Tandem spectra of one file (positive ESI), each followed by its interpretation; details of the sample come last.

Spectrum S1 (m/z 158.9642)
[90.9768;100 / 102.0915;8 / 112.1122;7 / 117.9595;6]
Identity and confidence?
Reads as inorganic or metal-containing ion. Estimated probability 0.80. It comes off at 13.8 min.

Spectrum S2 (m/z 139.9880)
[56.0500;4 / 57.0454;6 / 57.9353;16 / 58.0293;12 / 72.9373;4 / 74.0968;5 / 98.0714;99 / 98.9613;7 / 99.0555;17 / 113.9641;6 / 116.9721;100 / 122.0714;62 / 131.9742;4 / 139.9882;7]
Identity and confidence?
Unknown. It comes off at 13.8 min.

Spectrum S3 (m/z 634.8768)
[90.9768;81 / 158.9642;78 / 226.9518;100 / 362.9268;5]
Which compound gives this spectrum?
Reads as inorganic or metal-containing ion. Estimated probability 0.80. It comes off at 13.9 min.

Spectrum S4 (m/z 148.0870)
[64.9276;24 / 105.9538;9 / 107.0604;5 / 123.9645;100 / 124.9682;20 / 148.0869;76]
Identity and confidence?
Best ion formula, uncertain: C8H10N3+. Much of the strong signal is not assigned to this ion. It comes off at 13.9 min.

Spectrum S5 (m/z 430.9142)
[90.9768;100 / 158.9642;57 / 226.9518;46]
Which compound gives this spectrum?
Likely salt cluster ion: C6H6O12Na7+. Estimated probability 0.84. It comes off at 13.8 min.

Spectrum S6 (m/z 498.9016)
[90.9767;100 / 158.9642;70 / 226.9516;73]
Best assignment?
Likely salt cluster ion: C7H3O10F6Na6+. Estimated probability 0.96. It comes off at 13.9 min.

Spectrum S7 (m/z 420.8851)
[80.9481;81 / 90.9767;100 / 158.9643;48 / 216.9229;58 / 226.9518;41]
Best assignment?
Reads as inorganic or metal-containing ion. Estimated probability 0.80. It comes off at 13.9 min.

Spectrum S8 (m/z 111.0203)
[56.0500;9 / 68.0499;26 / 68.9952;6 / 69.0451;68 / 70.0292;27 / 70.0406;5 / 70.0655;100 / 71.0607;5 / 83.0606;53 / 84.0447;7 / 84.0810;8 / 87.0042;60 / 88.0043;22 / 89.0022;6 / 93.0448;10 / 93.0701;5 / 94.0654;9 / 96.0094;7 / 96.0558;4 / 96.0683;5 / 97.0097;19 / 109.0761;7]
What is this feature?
No confident match or formula. It comes off at 13.8 min.

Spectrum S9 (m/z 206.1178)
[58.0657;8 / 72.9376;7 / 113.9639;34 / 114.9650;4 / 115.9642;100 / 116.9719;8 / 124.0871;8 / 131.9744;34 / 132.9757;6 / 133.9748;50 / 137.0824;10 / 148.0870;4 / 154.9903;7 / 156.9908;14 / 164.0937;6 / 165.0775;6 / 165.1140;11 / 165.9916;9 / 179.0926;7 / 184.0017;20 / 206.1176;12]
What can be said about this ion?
Best ion formula, uncertain: C12H16NO2+. This spectrum alone may not be enough to confirm it. Much of the strong signal is not assigned to this ion. It comes off at 13.8 min.

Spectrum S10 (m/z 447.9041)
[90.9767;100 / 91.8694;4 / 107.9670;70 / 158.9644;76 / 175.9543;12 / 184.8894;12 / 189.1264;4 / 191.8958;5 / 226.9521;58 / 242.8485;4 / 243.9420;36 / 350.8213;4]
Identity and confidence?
Reads as inorganic or metal-containing ion. Estimated probability 0.80. It comes off at 13.9 min.

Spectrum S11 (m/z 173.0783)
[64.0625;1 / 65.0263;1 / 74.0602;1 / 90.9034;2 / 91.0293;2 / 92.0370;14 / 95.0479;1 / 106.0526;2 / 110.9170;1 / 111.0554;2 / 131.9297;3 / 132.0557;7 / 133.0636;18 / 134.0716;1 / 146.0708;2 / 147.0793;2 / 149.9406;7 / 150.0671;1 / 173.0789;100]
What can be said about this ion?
Low-mass fragments fit 134.0716 C7H8N3+, 111.0554 C5H7N2O+, 91.0293 C5H3N2+. It comes off at 13.8 min.

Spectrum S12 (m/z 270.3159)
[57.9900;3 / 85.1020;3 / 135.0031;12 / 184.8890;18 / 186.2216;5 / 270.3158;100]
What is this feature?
The ion is C18H40N+. It comes off at 13.8 min.

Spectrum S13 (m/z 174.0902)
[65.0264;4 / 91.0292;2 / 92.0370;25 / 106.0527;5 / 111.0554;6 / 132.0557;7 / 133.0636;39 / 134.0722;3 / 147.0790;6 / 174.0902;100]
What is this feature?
Precursor loses HCN to 147.0790. Low-mass fragments fit 132.0557 C7H6N3+. It comes off at 13.7 min.

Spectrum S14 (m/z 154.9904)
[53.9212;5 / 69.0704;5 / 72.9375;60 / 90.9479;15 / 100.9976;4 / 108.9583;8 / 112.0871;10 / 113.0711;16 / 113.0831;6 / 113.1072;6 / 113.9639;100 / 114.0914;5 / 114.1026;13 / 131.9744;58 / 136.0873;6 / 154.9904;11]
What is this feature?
Reads as inorganic or metal-containing ion. Estimated probability 0.80. It comes off at 13.8 min.

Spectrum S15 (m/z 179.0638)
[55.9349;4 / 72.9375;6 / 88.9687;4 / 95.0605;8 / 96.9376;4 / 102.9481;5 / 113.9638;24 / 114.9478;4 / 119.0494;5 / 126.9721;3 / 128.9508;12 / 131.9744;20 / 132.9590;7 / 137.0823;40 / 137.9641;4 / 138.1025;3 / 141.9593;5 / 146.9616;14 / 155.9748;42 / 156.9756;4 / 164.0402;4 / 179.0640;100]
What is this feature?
Best ion formula, uncertain: C9H11N2S+. This spectrum alone may not be enough to confirm it. Much of the strong signal is not assigned to this ion. It comes off at 13.8 min.

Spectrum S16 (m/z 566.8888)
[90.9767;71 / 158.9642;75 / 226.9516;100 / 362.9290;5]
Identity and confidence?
Reads as inorganic or metal-containing ion. Estimated probability 0.80. It comes off at 13.9 min.

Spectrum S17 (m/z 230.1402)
[63.0568;5 / 126.9731;6 / 147.0668;13 "C7H7N4+ loss of C5H9N" / 148.0865;30 "C8H10N3+ loss of C4H6N2" / 188.0920;9 / 188.1067;8 "C10H12N4+•" / 189.1141;12 "C10H13N4+ loss of C2H3N" / 230.1409;100 "precursor"]
Identity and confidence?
Best ion formula, uncertain: C12H16N5+. A better scan would help confirm this. Estimated probability 0.80. It comes off at 13.8 min.

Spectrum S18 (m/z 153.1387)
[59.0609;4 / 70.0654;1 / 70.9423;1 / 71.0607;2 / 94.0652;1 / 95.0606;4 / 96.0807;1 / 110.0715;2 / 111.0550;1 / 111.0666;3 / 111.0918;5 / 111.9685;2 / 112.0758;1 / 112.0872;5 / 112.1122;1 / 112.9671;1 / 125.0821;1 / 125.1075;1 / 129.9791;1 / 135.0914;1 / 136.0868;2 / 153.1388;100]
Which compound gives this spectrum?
The ion is C9H17N2+. It comes off at 13.9 min.

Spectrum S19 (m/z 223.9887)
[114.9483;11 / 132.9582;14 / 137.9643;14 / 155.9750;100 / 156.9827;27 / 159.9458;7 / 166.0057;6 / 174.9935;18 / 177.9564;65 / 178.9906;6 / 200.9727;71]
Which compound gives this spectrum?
Reads as inorganic or metal-containing ion. Estimated probability 0.80. It comes off at 13.8 min.

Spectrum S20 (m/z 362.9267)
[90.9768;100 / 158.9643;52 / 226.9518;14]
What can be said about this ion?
Likely salt cluster ion: C5H5O10Na6+. Estimated probability 0.94. It comes off at 13.9 min.

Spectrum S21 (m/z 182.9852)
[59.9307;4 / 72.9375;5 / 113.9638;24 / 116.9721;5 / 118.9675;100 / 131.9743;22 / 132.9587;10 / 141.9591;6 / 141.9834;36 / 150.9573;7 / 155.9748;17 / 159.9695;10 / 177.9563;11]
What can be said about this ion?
Reads as inorganic or metal-containing ion. Estimated probability 0.80. It comes off at 13.8 min.

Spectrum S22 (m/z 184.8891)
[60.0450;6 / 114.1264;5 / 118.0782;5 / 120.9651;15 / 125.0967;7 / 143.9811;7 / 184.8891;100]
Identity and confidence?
Reads as inorganic or metal-containing ion. A better scan would help confirm this. Estimated probability 0.78. It comes off at 13.9 min.

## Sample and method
Acquired on: Q Exactive
This injection: run type: blank
Project: Cheese culture extracts 20190516
